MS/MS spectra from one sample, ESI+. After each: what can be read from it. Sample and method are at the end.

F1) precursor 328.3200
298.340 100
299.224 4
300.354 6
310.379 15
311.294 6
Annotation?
Composition C20H42NO2+; not identified further. Some main peaks are unassigned, so the spectrum may be mixed. Retention time: 36.2 min.

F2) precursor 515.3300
227.200 14
347.141 8 C19H24O4P+
403.203 100 C23H32O4P+
459.265 100 C27H40O4P+ (loss of C4H8)
515.328 28 precursor
Which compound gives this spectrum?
Ion C31H48O4P+, likely [M+H]+ of C31H47O4P; structure open. Retention time: 34.0 min.

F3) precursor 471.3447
95.086 22 C7H11+
107.085 11 C8H11+
109.101 49 C8H13+
119.086 6 C9H11+
121.028 8 C7H5O2+
121.065 5 C8H9O+
121.101 12 C9H13+
123.117 38 C9H15+
125.060 6 C7H9O2+
135.080 9 C9H11O+
135.117 9 C10H15+
137.132 6 C10H17+
139.075 16 C8H11O2+
147.116 5 C11H15+
149.059 6 C9H9O2+
149.096 5 C10H13O+
149.132 6 C11H17+
151.148 23 C11H19+
153.091 17 C9H13O2+
163.148 44 C12H19+
165.163 57 C12H21+
167.107 9 C10H15O2+
179.143 7 C12H19O+
181.158 22 C12H21O+
187.148 9 C14H19+
189.163 6 C14H21+
191.143 16 C13H19O+
205.158 24 C14H21O+
207.138 10 C13H19O2+
209.153 100 C13H21O2+
223.166 5
233.153 28 C15H21O2+
247.169 17 C16H23O2+
251.164 24 C15H23O3+
345.206 16 C21H29O4+
415.239 34
Annotation?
Ion C30H47O4+, likely [M+H]+ of C30H46O4; structure open. Retention time: 35.6 min.

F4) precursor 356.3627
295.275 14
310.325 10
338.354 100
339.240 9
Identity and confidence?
Losses from the precursor: H2O to 338.354. Candidate ion formulas, none certain: C21H46N3O+ (score 0.19, explains 49%). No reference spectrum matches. Retention time: 33.0 min.

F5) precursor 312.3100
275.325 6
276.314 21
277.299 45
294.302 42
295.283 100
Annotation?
Losses from the precursor: NH3 to 295.283, H2O to 294.302. No formula scored well. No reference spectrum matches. Retention time: 32.8 min.

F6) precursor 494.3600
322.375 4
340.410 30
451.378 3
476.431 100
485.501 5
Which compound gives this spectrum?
Composition C25H53NO6P+; not identified further. This scan alone may not settle the call. Some main peaks are unassigned, so the spectrum may be mixed. Retention time: 35.3 min.

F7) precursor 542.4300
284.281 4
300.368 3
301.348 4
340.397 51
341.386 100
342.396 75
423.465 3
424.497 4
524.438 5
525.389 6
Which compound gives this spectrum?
Best ion formula, uncertain: C31H58NO6+. What was isolated is the M+2 isotope of that ion. Retention time: 36.1 min.

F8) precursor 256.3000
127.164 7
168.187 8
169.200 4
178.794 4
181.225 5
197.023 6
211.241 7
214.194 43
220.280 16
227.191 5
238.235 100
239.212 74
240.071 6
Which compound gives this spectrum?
Best ion formula, uncertain: C17H38N+. This scan alone may not settle the call. Some main peaks are unassigned, so the spectrum may be mixed. Retention time: 32.7 min.

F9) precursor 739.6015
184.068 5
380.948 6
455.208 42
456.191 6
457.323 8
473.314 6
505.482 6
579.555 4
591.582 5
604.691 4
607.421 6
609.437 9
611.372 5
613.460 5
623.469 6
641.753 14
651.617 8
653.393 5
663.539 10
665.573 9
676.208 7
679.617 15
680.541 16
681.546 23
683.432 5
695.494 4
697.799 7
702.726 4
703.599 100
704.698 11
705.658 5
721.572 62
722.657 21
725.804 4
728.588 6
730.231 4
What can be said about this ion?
Best ion formula, uncertain: C42H84NaO8+. Another ion of the same compound would help confirm this. Retention time: 33.1 min.

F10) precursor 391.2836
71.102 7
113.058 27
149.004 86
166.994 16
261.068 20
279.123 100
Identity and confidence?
Best ion formula, uncertain: C24H39O4+. This scan alone may not settle the call. Some main peaks are unassigned, so the spectrum may be mixed. Retention time: 35.2 min.

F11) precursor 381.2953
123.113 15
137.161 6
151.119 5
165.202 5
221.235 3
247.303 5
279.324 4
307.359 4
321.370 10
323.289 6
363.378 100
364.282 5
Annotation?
Best ion formula, uncertain: C21H42NaO4+. This scan alone may not settle the call. Retention time: 32.8 min.

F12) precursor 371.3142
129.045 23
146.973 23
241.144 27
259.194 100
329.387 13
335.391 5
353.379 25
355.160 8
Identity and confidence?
Composition C22H43O4+; not identified further. This scan alone may not settle the call. Some main peaks are unassigned, so the spectrum may be mixed. Retention time: 36.0 min.

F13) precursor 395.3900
95.085 47 C7H11+
97.101 74 C7H13+
99.080 8 C6H11O+
109.101 94 C8H13+
111.117 77 C8H15+
121.101 11 C9H13+
123.117 77 C9H15+
125.132 33 C9H17+
127.112 24 C8H15O+
135.116 10 C10H15+
137.132 54 C10H17+
141.127 7 C9H17O+
149.132 27 C11H17+
151.148 82 C11H19+
163.148 14 C12H19+
165.163 31 C12H21+
169.158 12 C11H21O+
177.163 17 C13H21+
179.179 10 C13H23+
191.179 38 C14H23+
193.195 14 C14H25+
207.210 9 C15H27+
209.189 9 C14H25O+
211.206 13 C14H27O+
225.221 13 C15H29O+
233.226 12
251.237 14 C17H31O+
253.252 15 C17H33O+
267.268 19 C18H35O+
293.282 10 C20H37O+
309.314 14 C21H41O+ (loss of C5H10O)
335.329 11 C23H43O+ (loss of C3H8O)
351.361 9 C24H47O+ (loss of C2H4O)
359.366 9 C26H47+ (loss of 2 H2O)
377.378 35 C26H49O+ (loss of H2O)
395.390 100 precursor
What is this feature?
Ion C26H51O2+, likely [M+H]+ of C26H50O2; structure open. Retention time: 36.1 min.

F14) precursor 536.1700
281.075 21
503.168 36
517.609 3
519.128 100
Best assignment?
Reads as siloxane background ion. This scan alone may not settle the call. Retention time: 34.3 min.

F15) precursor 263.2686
132.138 100 C7H18NO+
Which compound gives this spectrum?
Best ion formula, uncertain: C14H35N2O2+. This scan alone may not settle the call. Retention time: 35.6 min.

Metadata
Organism or sample type: Homo sapiens
MS platform: LTQ Orbitrap Velos
Preparation in this study: MPLEx chloroform/methanol extraction of cells, lipid (organic) phase dried; LC-MS/MS lipidomics in positive mode on a C18 HSS T3 column, LTQ Orbitrap Velos.
Sample: method: lipidomics LC-MS/MS, HSST3 column, positive mode; material: primary lung fibroblasts; treatment: icMERS-CoV infection; time: 24 h
Data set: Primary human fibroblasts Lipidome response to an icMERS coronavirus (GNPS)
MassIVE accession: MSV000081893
